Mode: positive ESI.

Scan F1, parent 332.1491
81.071 (9) [C6H9+] 84.081 (8) [C5H10N+] 88.076 (19) [C4H10NO+] 95.086 (9) [C7H11+] 105.034 (12) [C7H5O+] 107.086 (8) [C8H11+] 109.101 (7) [C8H13+] 111.044 (7) [C6H7O2+] 118.086 (8) [C5H12NO2+] 121.101 (7) [C9H13+] 122.081 (13) [C4H12NO3+] 149.060 (100) [C9H9O2+] 269.190 (12) 284.295 (65) 286.188 (6) 297.184 (28) 314.182 (7) 315.195 (27)
C18H22NO5+; most likely C18H21NO5 as [M+H]+. No structure assigned. Confidence 0.71. Eluted at 9.9 min.
Candidates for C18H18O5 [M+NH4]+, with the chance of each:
- 13% Diethylene glycol dibenzoate, O=C(OCCOCCOC(=O)c1ccccc1)c1ccccc1
- 87% none of these

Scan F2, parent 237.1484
81.071 (9) [C6H9+] 95.086 (6) [C7H11+] 107.086 (9) [C8H11+] 119.086 (7) [C9H11+] 121.101 (10) [C9H13+] 127.075 (10) [C7H11O2+] 133.101 (7) 135.081 (8) [C9H11O+] 149.024 (21) 153.091 (30) [C9H13O2+] 161.133 (6) [C12H17+] 163.039 (45) 173.133 (9) [C13H17+] 175.148 (8) [C13H19+] 191.143 (9) [C13H19O+] 209.153 (15) [C13H21O2+] 219.138 (22) [C14H19O2+] 237.149 (100) [precursor]
Composition C14H21O3+; not identified further. Confidence 1.00. Eluted at 9.9 min.

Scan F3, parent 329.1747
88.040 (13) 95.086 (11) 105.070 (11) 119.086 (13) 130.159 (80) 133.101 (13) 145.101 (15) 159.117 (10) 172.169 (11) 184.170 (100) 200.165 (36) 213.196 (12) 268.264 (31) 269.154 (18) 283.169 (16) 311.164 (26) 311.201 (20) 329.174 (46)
C20H25O4+; most likely C20H24O4 as [M+H]+. No structure assigned. Much of the strong signal is not assigned to this ion. Eluted at 10.0 min.

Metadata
Source given for the study: environmental samples
Mass spectrometer: Q Exactive
Preparation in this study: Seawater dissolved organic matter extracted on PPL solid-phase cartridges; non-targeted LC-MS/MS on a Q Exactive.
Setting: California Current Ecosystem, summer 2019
Extract: PPL solid-phase extraction
Material: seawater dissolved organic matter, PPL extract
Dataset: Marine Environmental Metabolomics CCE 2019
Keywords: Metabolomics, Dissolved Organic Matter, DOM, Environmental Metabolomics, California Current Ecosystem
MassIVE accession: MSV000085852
